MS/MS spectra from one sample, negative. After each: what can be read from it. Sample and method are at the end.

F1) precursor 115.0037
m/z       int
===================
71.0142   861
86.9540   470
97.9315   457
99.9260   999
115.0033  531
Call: C4H3O4-; most likely C4H4O4 as [M-H]-. No structure assigned. The spectrum may be mixed. RT 5.6 min. CE 10.

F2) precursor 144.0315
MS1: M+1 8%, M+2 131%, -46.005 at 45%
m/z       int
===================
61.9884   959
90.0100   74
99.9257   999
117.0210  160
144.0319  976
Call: Tentative composition C6H2N5-. Some main peaks are unassigned, so the spectrum may be mixed. RT 5.6 min. CE 40.

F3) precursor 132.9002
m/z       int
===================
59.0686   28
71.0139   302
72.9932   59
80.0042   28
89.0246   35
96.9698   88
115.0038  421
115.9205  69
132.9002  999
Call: Formula: undetermined. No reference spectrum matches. RT 5.7 min. CE 40.

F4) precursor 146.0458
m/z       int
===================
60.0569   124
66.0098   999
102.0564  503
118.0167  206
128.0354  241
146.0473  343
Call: Composition C5H8NO4-; not identified further. The spectrum may be mixed. RT 5.7 min. CE 50.

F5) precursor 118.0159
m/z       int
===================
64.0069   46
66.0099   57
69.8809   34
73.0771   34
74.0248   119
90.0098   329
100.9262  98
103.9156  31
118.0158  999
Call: Small ions: 74.0248 C2H4NO2-. Possible markers: 74.0248 (glycinate). Formula: undetermined. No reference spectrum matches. The spectrum may be mixed. RT 5.7 min. CE 40.

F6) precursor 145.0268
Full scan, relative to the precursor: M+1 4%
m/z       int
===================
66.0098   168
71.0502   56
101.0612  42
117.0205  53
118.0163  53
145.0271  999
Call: C5HN6-; most likely C5H2N6 as [M-H]-. No structure assigned. RT 5.7 min. CE 40.

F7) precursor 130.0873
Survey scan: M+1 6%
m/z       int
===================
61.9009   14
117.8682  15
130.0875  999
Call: Composition C6H12NO2-; not identified further. This scan alone may not settle the call. RT 5.7 min. CE 20.

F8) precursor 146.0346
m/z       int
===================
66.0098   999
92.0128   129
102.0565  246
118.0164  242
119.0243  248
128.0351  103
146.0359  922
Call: Tentative composition C7H4N3O-. Confidence 0.68. RT 5.7 min. CE 40.

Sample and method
Instrument: Thermo Orbitrap Exploris 120
Run details: run type: pooled QC; material: Colon; chromatography: HILIC; Atlantis Premier BEH Z-HILIC Column (2.1 × 100 mm, 1.7 μm)
Data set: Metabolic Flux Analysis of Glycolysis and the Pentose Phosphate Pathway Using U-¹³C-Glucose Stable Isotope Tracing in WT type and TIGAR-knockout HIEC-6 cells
